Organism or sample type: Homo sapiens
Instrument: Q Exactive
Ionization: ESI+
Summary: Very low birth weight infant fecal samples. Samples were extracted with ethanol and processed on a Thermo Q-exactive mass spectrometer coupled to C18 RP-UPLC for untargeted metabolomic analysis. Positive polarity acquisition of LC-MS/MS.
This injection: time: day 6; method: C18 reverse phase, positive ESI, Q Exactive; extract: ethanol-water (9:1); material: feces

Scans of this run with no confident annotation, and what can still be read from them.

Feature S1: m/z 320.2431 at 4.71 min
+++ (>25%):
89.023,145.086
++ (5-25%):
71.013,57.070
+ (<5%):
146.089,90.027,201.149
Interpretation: [M+NH4]+ of C16H30O5; best candidate, uncertain: dibutyl 2-butoxybutanedioate, CCCCOC(=O)CC(OCCCC)C(=O)OCCCC. Confidence 0.55.
Ranked candidates for C16H30O5 [M+NH4]+: dibutyl 2-butoxybutanedioate, CCCCOC(=O)CC(OCCCC)C(=O)OCCCC: 0.55 | bis(2-methylpropyl) 2-(2-methylpropoxy)butanedioate, CC(C)COC(=O)CC(OCC(C)C)C(=O)OCC(C)C: 0.15 | bis(2-methylpropyl) 2-butoxybutanedioate, CCCCOC(CC(=O)OCC(C)C)C(=O)OCC(C)C: 0.04 | none of these: 0.26
Annotated peaks: 145.086 C7H13O3+ | 89.023 C3H5O3+ | 71.013 C3H3O2+ | 57.070 C4H9+

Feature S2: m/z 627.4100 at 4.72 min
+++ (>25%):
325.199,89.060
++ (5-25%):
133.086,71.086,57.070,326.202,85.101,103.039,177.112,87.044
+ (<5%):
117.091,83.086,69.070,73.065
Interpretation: Tentative composition C32H60NaO10+. Confidence 0.62.
Annotated peaks: 325.199 C16H30NaO5+ | 177.112 C8H17O4+ | 133.086 C6H13O3+ | 103.039 C4H7O3+ | 89.060 C4H9O2+ | 87.044 C4H7O2+ | 85.101 C6H13+ | 71.086 C5H11+ | 57.070 C4H9+

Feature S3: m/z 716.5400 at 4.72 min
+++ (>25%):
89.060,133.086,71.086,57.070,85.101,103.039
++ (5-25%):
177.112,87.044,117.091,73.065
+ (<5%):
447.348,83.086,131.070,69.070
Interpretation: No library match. Formula: undetermined. By mass alone: 103.039 C4H7O3+, 89.060 C4H9O2+, 87.044 C4H7O2+, 85.101 C6H13+, 71.086 C5H11+, 57.070 C4H9+.

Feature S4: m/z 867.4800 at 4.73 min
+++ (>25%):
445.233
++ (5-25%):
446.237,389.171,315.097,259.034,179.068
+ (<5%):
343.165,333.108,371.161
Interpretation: Tentative composition C40H78NaO14P2+. Confidence 0.73.
Annotated peaks: 315.097 C12H21NaO6P+ | 259.034 C8H13NaO6P+ | 179.068 C8H12NaO3+

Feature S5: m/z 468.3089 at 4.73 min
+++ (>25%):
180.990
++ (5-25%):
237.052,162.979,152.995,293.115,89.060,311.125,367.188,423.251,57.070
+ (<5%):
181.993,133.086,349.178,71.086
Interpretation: Likely formula C22H43O7P ([M+NH4]+, ion C22H47NO7P+). Confidence 0.74.
Annotated peaks: 423.251 C20H40O7P+ loss of C2H7N | 367.188 C16H32O7P+ | 311.125 C12H24O7P+ | 237.052 C8H14O6P+ | 180.990 C4H6O6P+ | 162.979 C4H4O5P+ | 152.995 C3H6O5P+ | 133.086 C6H13O3+ | 89.060 C4H9O2+ | 57.070 C4H9+

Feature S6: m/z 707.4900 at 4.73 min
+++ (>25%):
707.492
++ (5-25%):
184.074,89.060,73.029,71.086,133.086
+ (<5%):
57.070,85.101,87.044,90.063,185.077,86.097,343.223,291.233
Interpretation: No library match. Formula: undetermined. By mass alone: 89.060 C4H9O2+, 87.044 C4H7O2+, 86.097 C5H12N+, 85.101 C6H13+, 73.029 C3H5O2+, 71.086 C5H11+, 57.070 C4H9+.

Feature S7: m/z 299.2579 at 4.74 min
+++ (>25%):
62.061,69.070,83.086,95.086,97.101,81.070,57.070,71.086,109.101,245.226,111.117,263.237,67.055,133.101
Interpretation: Likely formula C18H34O3 ([M+H]+, ion C18H35O3+). Class: Fatty Acyls. Confidence 0.83.
Ranked candidates for C18H34O3 [M+H]+: 9-Oxooctadecanoic acid, CCCCCCCCCC(=O)CCCCCCCC(=O)O: 0.46 | 10-Oxooctadecanoic acid, CCCCCCCCC(=O)CCCCCCCCC(=O)O: 0.05 | FA 18:1+1O, CCCCCCCCC1OC1CCCCCCCC(=O)O: 0.04 | none of these: 0.45
Annotated peaks: 263.237 C18H31O+ loss of 2 H2O | 245.226 C18H29+ loss of 3 H2O | 133.101 C10H13+ | 111.117 C8H15+ | 109.101 C8H13+ | 97.101 C7H13+ | 95.086 C7H11+ | 83.086 C6H11+ | 81.070 C6H9+ | 71.086 C5H11+ | 69.070 C5H9+ | 67.055 C5H7+ | 57.070 C4H9+

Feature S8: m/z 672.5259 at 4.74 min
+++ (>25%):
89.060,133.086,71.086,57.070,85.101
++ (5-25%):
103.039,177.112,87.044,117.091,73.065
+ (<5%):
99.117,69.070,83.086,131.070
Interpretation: Tentatively CCCCCCCCCCCCCCOCCOCCOCCOCCOCCOCCOCCOCCOCCOCCO or a related isomer (C34H70O11, [M+NH4]+). Class: Organooxygen compounds. Confidence 0.58.
Ranked candidates for C34H70O11 [M+NH4]+: CCCCCCCCCCCCCCOCCOCCOCCOCCOCCOCCOCCOCCOCCOCCO: 0.58 | none of these: 0.42
Annotated peaks: 177.112 C8H17O4+ | 133.086 C6H13O3+ | 131.070 C6H11O3+ | 117.091 C6H13O2+ | 103.039 C4H7O3+ | 99.117 C7H15+ | 89.060 C4H9O2+ | 87.044 C4H7O2+ | 85.101 C6H13+ | 83.086 C6H11+ | 73.065 C4H9O+ | 71.086 C5H11+ | 69.070 C5H9+ | 57.070 C4H9+

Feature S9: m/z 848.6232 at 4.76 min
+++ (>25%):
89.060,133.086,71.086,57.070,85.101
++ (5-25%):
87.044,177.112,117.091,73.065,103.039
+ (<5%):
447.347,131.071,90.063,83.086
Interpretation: Likely formula C42H86O15 ([M+NH4]+, ion C42H90NO15+). Class: Organooxygen compounds. A better scan would help confirm this. Confidence 0.85.
Ranked candidates for C42H86O15 [M+NH4]+: CCCCCCCCCCCCCCOCCOCCOCCOCCOCCOCCOCCOCCOCCOCCOCCOCCOCCOCCO: 0.27 | none of these: 0.73
Annotated peaks: 447.347 C28H47O4+ | 177.112 C8H17O4+ | 133.086 C6H13O3+ | 131.071 C6H11O3+ | 117.091 C6H13O2+ | 103.039 C4H7O3+ | 89.060 C4H9O2+ | 87.044 C4H7O2+ | 85.101 C6H13+ | 73.065 C4H9O+ | 71.086 C5H11+ | 57.070 C4H9+

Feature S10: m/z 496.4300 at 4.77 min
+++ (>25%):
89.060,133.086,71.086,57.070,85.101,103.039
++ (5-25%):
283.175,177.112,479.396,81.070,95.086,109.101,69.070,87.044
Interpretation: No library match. Formula: undetermined. By mass alone: 109.101 C8H13+, 103.039 C4H7O3+, 95.086 C7H11+, 89.060 C4H9O2+, 87.044 C4H7O2+, 85.101 C6H13+, 81.070 C6H9+, 71.086 C5H11+, 69.070 C5H9+, 57.070 C4H9+.

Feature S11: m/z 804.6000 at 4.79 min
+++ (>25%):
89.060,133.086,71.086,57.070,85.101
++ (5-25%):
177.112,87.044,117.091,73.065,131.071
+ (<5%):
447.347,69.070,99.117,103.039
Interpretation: Tentatively CCCCCCCCCCCCCCOCCOCCOCCOCCOCCOCCOCCOCCOCCOCCOCCOCCOCCO or a related isomer (C40H82O14, [M+NH4]+). Class: Organooxygen compounds. Confidence 0.52.
Ranked candidates for C40H82O14 [M+NH4]+: CCCCCCCCCCCCCCOCCOCCOCCOCCOCCOCCOCCOCCOCCOCCOCCOCCOCCO: 0.52 | none of these: 0.48
Annotated peaks: 177.112 C8H17O4+ | 133.086 C6H13O3+ | 131.071 C6H11O3+ | 117.091 C6H13O2+ | 89.060 C4H9O2+ | 87.044 C4H7O2+ | 85.101 C6H13+ | 73.065 C4H9O+ | 71.086 C5H11+ | 57.070 C4H9+

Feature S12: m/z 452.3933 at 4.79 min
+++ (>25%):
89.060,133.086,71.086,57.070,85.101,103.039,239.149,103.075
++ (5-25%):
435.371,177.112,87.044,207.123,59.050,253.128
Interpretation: Tentatively CCCCCCCCCCCCCCOCCOCCOCCOCCOCCO or a related isomer (C24H50O6, [M+NH4]+). Class: Organooxygen compounds. Confidence 0.63.
Ranked candidates for C24H50O6 [M+NH4]+: CCCCCCCCCCCCCCOCCOCCOCCOCCOCCO: 0.63 | none of these: 0.37
Annotated peaks: 435.371 C24H51O6+ loss of NH3 | 239.149 C10H23O6+ | 207.123 C9H19O5+ | 103.075 C5H11O2+ | 103.039 C4H7O3+ | 87.044 C4H7O2+ | 85.101 C6H13+ | 71.086 C5H11+ | 59.050 C3H7O+ | 57.070 C4H9+

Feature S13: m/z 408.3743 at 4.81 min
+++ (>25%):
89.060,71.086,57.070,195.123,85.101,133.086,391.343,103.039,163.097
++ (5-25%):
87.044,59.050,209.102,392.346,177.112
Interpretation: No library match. Formula: undetermined. By mass alone: 103.039 C4H7O3+, 89.060 C4H9O2+, 87.044 C4H7O2+, 85.101 C6H13+, 71.086 C5H11+, 59.050 C3H7O+, 57.070 C4H9+.

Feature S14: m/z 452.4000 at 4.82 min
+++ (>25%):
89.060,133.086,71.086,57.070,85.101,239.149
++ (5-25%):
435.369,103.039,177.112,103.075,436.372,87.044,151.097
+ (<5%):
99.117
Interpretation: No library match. Formula: undetermined. By mass alone: 103.039 C4H7O3+, 89.060 C4H9O2+, 87.044 C4H7O2+, 85.101 C6H13+, 71.086 C5H11+, 57.070 C4H9+.

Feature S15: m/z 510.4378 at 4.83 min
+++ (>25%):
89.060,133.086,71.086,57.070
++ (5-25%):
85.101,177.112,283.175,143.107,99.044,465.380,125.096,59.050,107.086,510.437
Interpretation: Tentative composition C27H60NO7+. Confidence 0.56.
Ranked candidates for C27H56O7 [M+NH4]+: CCCCCCCCCCCCCCCOCCOCCOCCOCCOCCOCCO: 0.50 | none of these: 0.50
Annotated peaks: 510.437 C27H60NO7+ precursor | 465.380 C25H53O7+ loss of C2H7N | 283.175 C12H27O7+ | 143.107 C8H15O2+ | 125.096 C8H13O+ | 107.086 C8H11+ | 99.044 C5H7O2+ | 85.101 C6H13+ | 71.086 C5H11+ | 59.050 C3H7O+ | 57.070 C4H9+

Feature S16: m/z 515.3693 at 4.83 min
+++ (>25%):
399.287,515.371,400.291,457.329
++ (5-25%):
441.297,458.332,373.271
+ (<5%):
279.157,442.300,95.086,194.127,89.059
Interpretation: Tentative composition C30H52NaO5+. Confidence 0.54.
Annotated peaks: 515.371 C30H52NaO5+ precursor | 441.297 C26H42NaO4+ loss of C4H10O | 399.287 C24H40NaO3+ | 373.271 C22H38NaO3+ | 279.157 C14H24NaO4+

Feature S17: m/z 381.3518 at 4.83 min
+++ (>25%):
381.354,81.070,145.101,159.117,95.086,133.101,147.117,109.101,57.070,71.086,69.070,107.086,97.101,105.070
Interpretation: Likely formula C28H48O2 ([M+H-2H2O]+, ion C28H45+). Class: Steroids and steroid derivatives. Confidence 0.83.
Ranked candidates for C28H48O2 [M+H-2H2O]+: CC(C)C(C)CCC(C)C1CCC2C3C(O)C=C4CC(O)CCC4(C)C3CCC12C: 0.10 | none of these: 0.90
Annotated peaks: 381.354 C28H45+ precursor | 159.117 C12H15+ | 147.117 C11H15+ | 145.101 C11H13+ | 133.101 C10H13+ | 109.101 C8H13+ | 107.086 C8H11+ | 105.070 C8H9+ | 97.101 C7H13+ | 95.086 C7H11+ | 81.070 C6H9+ | 71.086 C5H11+ | 69.070 C5H9+ | 57.070 C4H9+

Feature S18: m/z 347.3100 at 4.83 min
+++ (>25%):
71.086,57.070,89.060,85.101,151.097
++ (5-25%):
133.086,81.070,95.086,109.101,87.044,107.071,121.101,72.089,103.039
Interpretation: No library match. Formula: undetermined. By mass alone: 121.101 C9H13+, 109.101 C8H13+, 107.071 C4H11O3+, 103.039 C4H7O3+, 95.086 C7H11+, 89.060 C4H9O2+, 87.044 C4H7O2+, 85.101 C6H13+, 81.070 C6H9+, 71.086 C5H11+, 57.070 C4H9+.

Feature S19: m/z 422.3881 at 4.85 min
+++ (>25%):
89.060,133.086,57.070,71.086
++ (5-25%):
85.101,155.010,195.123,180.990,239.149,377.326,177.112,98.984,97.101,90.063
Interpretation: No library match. Formula: undetermined. By mass alone: 97.101 C7H13+, 89.060 C4H9O2+, 85.101 C6H13+, 71.086 C5H11+, 57.070 C4H9+.

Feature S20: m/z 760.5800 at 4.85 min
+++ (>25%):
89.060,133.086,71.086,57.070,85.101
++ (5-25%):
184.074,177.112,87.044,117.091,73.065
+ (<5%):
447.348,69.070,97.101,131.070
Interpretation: Tentatively CCCCCCCCCCCCCCOCCOCCOCCOCCOCCOCCOCCOCCOCCOCCOCCOCCO or a related isomer (C38H78O13, [M+NH4]+). Class: Organooxygen compounds. Confidence 0.53.
Ranked candidates for C38H78O13 [M+NH4]+: CCCCCCCCCCCCCCOCCOCCOCCOCCOCCOCCOCCOCCOCCOCCOCCOCCO: 0.53 | none of these: 0.47
Annotated peaks: 184.074 C9H12O4+• | 177.112 C8H17O4+ | 133.086 C6H13O3+ | 117.091 C6H13O2+ | 97.101 C7H13+ | 89.060 C4H9O2+ | 87.044 C4H7O2+ | 85.101 C6H13+ | 73.065 C4H9O+ | 71.086 C5H11+ | 69.070 C5H9+ | 57.070 C4H9+

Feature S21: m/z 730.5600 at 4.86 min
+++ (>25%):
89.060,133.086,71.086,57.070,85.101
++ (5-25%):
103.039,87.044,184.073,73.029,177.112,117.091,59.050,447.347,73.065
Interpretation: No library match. Formula: undetermined. By mass alone: 103.039 C4H7O3+, 89.060 C4H9O2+, 87.044 C4H7O2+, 85.101 C6H13+, 73.029 C3H5O2+, 71.086 C5H11+, 59.050 C3H7O+, 57.070 C4H9+.

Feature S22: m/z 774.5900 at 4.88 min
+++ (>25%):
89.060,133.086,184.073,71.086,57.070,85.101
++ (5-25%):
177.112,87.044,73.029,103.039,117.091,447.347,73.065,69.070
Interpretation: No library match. Formula: undetermined. By mass alone: 103.039 C4H7O3+, 89.060 C4H9O2+, 87.044 C4H7O2+, 85.101 C6H13+, 73.029 C3H5O2+, 71.086 C5H11+, 69.070 C5H9+, 57.070 C4H9+.

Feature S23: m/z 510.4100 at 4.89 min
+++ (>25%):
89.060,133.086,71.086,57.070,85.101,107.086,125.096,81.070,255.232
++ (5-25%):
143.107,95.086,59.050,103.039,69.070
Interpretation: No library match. Formula: undetermined. By mass alone: 107.086 C8H11+, 103.039 C4H7O3+, 95.086 C7H11+, 89.060 C4H9O2+, 85.101 C6H13+, 81.070 C6H9+, 71.086 C5H11+, 69.070 C5H9+, 59.050 C3H7O+, 57.070 C4H9+.

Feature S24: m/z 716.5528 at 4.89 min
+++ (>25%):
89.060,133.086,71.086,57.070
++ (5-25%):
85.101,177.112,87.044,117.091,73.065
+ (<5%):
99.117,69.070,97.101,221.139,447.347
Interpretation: Tentatively CCCCCCCCCCCCCCOCCOCCOCCOCCOCCOCCOCCOCCOCCOCCOCCO or a related isomer (C36H74O12, [M+NH4]+). Class: Organooxygen compounds. Confidence 0.56.
Ranked candidates for C36H74O12 [M+NH4]+: CCCCCCCCCCCCCCOCCOCCOCCOCCOCCOCCOCCOCCOCCOCCOCCO: 0.56 | none of these: 0.44
Annotated peaks: 177.112 C8H17O4+ | 133.086 C6H13O3+ | 117.091 C6H13O2+ | 89.060 C4H9O2+ | 87.044 C4H7O2+ | 85.101 C6H13+ | 73.065 C4H9O+ | 71.086 C5H11+ | 57.070 C4H9+

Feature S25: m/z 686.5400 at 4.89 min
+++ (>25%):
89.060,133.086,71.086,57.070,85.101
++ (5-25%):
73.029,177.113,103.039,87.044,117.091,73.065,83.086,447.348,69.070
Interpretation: Tentatively CCCCCCCCCCCCCCCOCCOCCOCCOCCOCCOCCOCCOCCOCCOCCO or a related isomer (C35H72O11, [M+NH4]+). Class: Organooxygen compounds. Confidence 0.53.
Ranked candidates for C35H72O11 [M+NH4]+: CCCCCCCCCCCCCCCOCCOCCOCCOCCOCCOCCOCCOCCOCCOCCO: 0.40 | none of these: 0.60
Annotated peaks: 177.113 C8H17O4+ | 133.086 C6H13O3+ | 117.091 C6H13O2+ | 103.039 C4H7O3+ | 89.060 C4H9O2+ | 87.044 C4H7O2+ | 85.101 C6H13+ | 83.086 C6H11+ | 73.065 C4H9O+ | 73.029 C3H5O2+ | 71.086 C5H11+ | 69.070 C5H9+ | 57.070 C4H9+

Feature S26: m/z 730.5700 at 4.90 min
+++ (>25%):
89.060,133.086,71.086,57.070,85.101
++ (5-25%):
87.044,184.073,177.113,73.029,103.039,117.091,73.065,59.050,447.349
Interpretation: Tentatively CCCCCCCCCCCCCCCOCCOCCOCCOCCOCCOCCOCCOCCOCCOCCOCCO or a related isomer (C37H76O12, [M+NH4]+). Confidence 0.51.
Ranked candidates for C37H76O12 [M+NH4]+: CCCCCCCCCCCCCCCOCCOCCOCCOCCOCCOCCOCCOCCOCCOCCOCCO: 0.51 | none of these: 0.49
Annotated peaks: 184.073 C9H12O4+• | 177.113 C8H17O4+ | 133.086 C6H13O3+ | 117.091 C6H13O2+ | 103.039 C4H7O3+ | 89.060 C4H9O2+ | 87.044 C4H7O2+ | 85.101 C6H13+ | 73.065 C4H9O+ | 73.029 C3H5O2+ | 71.086 C5H11+ | 59.050 C3H7O+ | 57.070 C4H9+

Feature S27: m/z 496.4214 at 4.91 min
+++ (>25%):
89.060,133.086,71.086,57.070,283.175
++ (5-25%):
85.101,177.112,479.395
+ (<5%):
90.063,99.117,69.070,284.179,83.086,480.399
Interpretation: Tentatively 3,6,9,12,15,18-Hexaoxadotriacontan-1-ol, CCCCCCCCCCCCCCOCCOCCOCCOCCOCCOCCO or a related isomer (C26H54O7, [M+NH4]+). Class: Organooxygen compounds. Confidence 0.58.
Ranked candidates for C26H54O7 [M+NH4]+: 3,6,9,12,15,18-Hexaoxadotriacontan-1-ol, CCCCCCCCCCCCCCOCCOCCOCCOCCOCCOCCO: 0.58 | none of these: 0.42
Annotated peaks: 479.395 C26H55O7+ loss of NH3 | 283.175 C12H27O7+ | 85.101 C6H13+ | 71.086 C5H11+ | 57.070 C4H9+

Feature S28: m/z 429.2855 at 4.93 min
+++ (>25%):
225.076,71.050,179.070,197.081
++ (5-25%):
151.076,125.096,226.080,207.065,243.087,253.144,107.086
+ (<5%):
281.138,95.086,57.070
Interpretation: Likely formula C23H40O7 ([M+H]+, ion C23H41O7+). Confidence 0.89.
Annotated peaks: 253.144 C14H21O4+ | 243.087 C11H15O6+ | 225.076 C11H13O5+ | 207.065 C11H11O4+ | 197.081 C10H13O4+ | 179.070 C10H11O3+ | 151.076 C9H11O2+ | 125.096 C8H13O+ | 107.086 C8H11+ | 95.086 C7H11+ | 71.050 C4H7O+ | 57.070 C4H9+

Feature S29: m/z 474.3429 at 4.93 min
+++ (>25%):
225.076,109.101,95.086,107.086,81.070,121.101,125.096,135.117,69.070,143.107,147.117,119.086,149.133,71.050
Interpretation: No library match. Formula: undetermined. By mass alone: 149.133 C11H17+, 147.117 C11H15+, 135.117 C10H15+, 121.101 C9H13+, 119.086 C9H11+, 109.101 C8H13+, 107.086 C8H11+, 95.086 C7H11+, 81.070 C6H9+, 69.070 C5H9+.
